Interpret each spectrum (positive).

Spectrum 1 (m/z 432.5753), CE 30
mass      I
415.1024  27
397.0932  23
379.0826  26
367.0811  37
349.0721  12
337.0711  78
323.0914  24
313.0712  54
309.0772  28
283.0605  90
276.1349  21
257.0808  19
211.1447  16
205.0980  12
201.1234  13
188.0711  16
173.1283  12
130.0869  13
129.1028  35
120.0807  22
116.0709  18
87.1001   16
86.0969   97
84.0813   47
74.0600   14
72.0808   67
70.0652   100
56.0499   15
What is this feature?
Fragments with one fitting formula: 86.0969 C5H12N+, 72.0808 C4H10N+, 70.0652 C4H8N+. Often a marker: 86.0969 (leucine or isoleucine immonium), 70.0652 (proline immonium); isomers are possible. RT = 505 s

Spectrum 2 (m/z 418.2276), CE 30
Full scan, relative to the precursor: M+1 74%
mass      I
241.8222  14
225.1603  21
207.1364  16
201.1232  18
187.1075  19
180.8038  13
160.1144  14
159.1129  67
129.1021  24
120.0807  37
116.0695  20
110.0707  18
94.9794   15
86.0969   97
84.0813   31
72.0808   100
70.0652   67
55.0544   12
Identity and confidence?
Fragments with one fitting formula: 159.1129 C7H15N2O2+, 86.0969 C5H12N+, 72.0808 C4H10N+. Often a marker: 86.0969 (leucine or isoleucine immonium); isomers are possible. RT = 506 s

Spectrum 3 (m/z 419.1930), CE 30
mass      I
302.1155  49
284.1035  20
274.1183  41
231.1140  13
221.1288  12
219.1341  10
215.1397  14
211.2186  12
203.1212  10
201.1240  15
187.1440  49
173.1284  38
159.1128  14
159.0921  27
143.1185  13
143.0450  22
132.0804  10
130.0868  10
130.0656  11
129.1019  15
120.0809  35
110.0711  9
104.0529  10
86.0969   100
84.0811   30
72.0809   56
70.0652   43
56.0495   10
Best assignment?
Peaks explained: 274.1183 C14H16N3O3+, 187.1440 C9H19N2O2+, 173.1284 C8H17N2O2+, 86.0969 C5H12N+, 72.0809 C4H10N+, 70.0652 C4H8N+. Tentatively CC(C)C(NC(=O)C(Cc1c[nH]c2ccccc12)NC(=O)C(N)CC(=O)O)C(=O)O or a related isomer (C20H26N4O6, [M+H]+). RT = 506 s.
Structure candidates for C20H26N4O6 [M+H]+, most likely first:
- 0.55 CC(C)C(NC(=O)C(Cc1c[nH]c2ccccc12)NC(=O)C(N)CC(=O)O)C(=O)O
- 0.45 none of these

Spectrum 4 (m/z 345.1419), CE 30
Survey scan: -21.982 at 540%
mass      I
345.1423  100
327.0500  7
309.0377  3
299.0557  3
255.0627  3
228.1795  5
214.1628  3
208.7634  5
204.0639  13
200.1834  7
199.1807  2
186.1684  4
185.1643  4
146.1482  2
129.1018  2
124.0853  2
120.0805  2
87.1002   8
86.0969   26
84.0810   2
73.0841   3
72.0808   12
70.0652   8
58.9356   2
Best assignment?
Fragments with one fitting formula: 86.0969 C5H12N+, 72.0808 C4H10N+, 70.0652 C4H8N+. Often a marker: 86.0969 (leucine or isoleucine immonium), 70.0652 (proline immonium); isomers are possible. RT = 507 s

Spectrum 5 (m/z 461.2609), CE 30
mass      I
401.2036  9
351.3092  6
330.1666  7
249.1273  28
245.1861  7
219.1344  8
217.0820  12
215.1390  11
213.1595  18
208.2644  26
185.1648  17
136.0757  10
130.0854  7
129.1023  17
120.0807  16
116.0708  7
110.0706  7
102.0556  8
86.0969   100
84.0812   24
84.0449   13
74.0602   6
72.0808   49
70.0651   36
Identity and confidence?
Fragments with one fitting formula: 86.0969 C5H12N+, 72.0808 C4H10N+, 70.0651 C4H8N+. Often a marker: 86.0969 (leucine or isoleucine immonium), 70.0651 (proline immonium); isomers are possible. The spectrum may be mixed. RT = 509 s

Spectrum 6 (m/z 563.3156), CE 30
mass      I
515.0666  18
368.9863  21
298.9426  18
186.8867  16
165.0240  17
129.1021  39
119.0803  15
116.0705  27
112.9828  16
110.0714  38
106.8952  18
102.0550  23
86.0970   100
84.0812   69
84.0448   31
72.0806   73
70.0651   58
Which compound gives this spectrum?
Fragments with one fitting formula: 86.0970 C5H12N+, 84.0812 C5H10N+, 72.0806 C4H10N+. Often a marker: 86.0970 (leucine or isoleucine immonium), 84.0812 (lysine or pipecolate immonium); isomers are possible. RT = 509 s

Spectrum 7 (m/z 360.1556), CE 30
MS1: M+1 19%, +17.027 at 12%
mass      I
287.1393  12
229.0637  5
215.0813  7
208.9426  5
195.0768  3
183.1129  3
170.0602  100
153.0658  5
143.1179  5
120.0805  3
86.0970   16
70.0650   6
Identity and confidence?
Candidate ion formulas, none certain: C18H22N3O5+, score 0.80. Top candidate: [M+H]+ of C18H21N3O5. Under C18H22N3O5+: assigned ions: 287.1393 C16H19N2O3+, 215.0813 C12H11N2O2+, 170.0602 C11H8NO+, 143.1179 C7H15N2O+, 86.0970 C5H12N+, 70.0650 C4H8N+. RT = 510 s

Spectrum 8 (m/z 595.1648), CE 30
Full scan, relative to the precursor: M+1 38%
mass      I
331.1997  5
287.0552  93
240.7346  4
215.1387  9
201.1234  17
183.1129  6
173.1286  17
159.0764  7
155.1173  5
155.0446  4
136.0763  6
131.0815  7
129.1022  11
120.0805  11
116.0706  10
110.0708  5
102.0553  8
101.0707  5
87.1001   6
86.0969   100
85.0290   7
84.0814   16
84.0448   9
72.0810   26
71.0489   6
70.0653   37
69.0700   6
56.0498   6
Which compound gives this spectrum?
Fragments with one fitting formula: 86.0969 C5H12N+, 72.0810 C4H10N+, 70.0653 C4H8N+. Often a marker: 86.0969 (leucine or isoleucine immonium), 70.0653 (proline immonium); isomers are possible. Candidate ion formulas, none certain: C21H32N4O14P+, score 0.08. RT = 510 s

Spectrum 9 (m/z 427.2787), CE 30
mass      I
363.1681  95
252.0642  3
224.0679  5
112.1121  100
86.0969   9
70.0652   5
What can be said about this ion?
Fragments with one fitting formula: 112.1121 C7H14N+, 86.0969 C5H12N+. RT = 511 s

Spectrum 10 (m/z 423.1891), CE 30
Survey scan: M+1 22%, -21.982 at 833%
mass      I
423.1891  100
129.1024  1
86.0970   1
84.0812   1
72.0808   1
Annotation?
C22H28N2NaO5+; most likely C22H28N2O5 as [M+Na]+. No structure assigned. This ion alone may not settle the call. RT = 511 s

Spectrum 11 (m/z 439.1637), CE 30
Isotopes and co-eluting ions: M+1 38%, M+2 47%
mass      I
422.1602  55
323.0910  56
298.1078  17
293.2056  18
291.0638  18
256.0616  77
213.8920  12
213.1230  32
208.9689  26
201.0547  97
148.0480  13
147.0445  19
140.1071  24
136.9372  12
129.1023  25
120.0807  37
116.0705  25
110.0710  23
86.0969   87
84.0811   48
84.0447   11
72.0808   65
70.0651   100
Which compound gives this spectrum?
Best ion formula, uncertain: C22H28KN2O5+. This ion alone may not settle the call. RT = 512 s

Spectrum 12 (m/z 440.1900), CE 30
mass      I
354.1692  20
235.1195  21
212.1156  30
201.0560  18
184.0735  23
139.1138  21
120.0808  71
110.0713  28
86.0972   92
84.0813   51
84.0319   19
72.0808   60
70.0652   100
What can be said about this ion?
C24H27N2O6+; most likely C24H26N2O6 as [M+H]+. No structure assigned. The selected precursor is its M+1 isotope peak. RT = 512 s

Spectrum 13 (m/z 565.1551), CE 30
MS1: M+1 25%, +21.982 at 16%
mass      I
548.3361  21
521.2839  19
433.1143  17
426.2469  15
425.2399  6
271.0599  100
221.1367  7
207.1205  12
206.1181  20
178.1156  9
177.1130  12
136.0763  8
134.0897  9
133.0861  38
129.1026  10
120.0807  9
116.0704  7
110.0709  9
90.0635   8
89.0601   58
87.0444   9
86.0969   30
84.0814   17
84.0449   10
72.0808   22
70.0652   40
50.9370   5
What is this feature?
Mass differences fit C5H8O4 to 433.1143. Fragments with one fitting formula: 133.0861 C6H13O3+, 89.0601 C4H9O2+, 70.0652 C4H8N+. Often a marker: 133.0861 (polyethylene glycol unit), 89.0601 (polyethylene glycol unit), 70.0652 (proline immonium); isomers are possible. RT = 513 s

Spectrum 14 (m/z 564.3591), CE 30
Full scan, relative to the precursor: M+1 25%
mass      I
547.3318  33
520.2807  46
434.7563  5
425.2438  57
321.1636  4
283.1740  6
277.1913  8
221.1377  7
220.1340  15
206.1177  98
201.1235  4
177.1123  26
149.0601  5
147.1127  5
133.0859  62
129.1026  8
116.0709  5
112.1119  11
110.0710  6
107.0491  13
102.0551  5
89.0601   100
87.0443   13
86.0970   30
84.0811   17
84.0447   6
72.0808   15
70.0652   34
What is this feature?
Mass differences fit NH3 to 547.3318. Assigned ions: 547.3318 C24H51O13+, 206.1177 C12H16NO2+, 133.0859 C6H13O3+, 89.0601 C4H9O2+. Best ion formula, uncertain: C24H54NO13+. Likely class: Organooxygen compounds. RT = 514 s

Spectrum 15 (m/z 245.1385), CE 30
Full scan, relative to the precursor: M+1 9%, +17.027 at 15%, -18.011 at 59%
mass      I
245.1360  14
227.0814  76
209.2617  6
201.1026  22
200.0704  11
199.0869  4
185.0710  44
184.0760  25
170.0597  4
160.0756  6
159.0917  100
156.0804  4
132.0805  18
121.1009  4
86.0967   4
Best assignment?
Composition C12H21O5+; not identified further. This ion alone may not settle the call. Some main peaks are unassigned, so the spectrum may be mixed. RT = 515 s

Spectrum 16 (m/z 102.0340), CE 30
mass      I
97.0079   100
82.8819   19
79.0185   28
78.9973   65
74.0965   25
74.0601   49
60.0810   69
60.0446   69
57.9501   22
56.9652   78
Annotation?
No annotation. The spectrum may be mixed. RT = 515 s

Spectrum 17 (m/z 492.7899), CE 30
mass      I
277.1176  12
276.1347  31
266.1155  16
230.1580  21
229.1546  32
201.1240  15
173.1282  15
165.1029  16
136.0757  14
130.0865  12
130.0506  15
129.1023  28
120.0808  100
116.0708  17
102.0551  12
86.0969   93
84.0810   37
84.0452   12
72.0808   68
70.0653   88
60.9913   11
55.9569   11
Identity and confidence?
Fragments with one fitting formula: 120.0808 C8H10N+, 86.0969 C5H12N+, 70.0653 C4H8N+. Often a marker: 120.0808 (phenylalanine immonium), 86.0969 (leucine or isoleucine immonium), 70.0653 (proline immonium); isomers are possible. RT = 515 s

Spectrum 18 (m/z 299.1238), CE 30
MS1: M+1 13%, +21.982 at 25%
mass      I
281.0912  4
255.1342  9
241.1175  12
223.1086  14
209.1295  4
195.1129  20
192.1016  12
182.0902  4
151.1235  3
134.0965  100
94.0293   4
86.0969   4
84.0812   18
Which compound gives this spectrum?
Candidate ion formulas, none certain: C13H19N2O6+, score 0.71. Top candidate: [M+H]+ of C13H18N2O6. Under C13H19N2O6+: main product ions: 195.1129 C10H15N2O2+, 134.0965 C9H12N+. RT = 516 s

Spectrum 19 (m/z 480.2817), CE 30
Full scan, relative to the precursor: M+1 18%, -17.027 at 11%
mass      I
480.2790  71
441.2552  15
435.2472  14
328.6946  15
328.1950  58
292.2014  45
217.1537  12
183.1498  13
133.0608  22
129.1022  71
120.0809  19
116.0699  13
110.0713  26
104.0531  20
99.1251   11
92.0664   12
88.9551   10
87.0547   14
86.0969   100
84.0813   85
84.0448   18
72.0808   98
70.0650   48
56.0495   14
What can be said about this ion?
Fragments with one fitting formula: 86.0969 C5H12N+, 84.0813 C5H10N+, 72.0808 C4H10N+. Often a marker: 86.0969 (leucine or isoleucine immonium), 84.0813 (lysine or pipecolate immonium); isomers are possible. RT = 516 s

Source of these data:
MS platform: Thermo Q Exactive Orbitrap
Study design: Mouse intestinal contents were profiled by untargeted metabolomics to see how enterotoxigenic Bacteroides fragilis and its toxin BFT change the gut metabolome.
Run type: pooled QC
This injection: chromatography: Reversed phase; Thermo Hypersil GOLD aQ (100 x 2.1mm,1.9um); material: Feces
Dataset: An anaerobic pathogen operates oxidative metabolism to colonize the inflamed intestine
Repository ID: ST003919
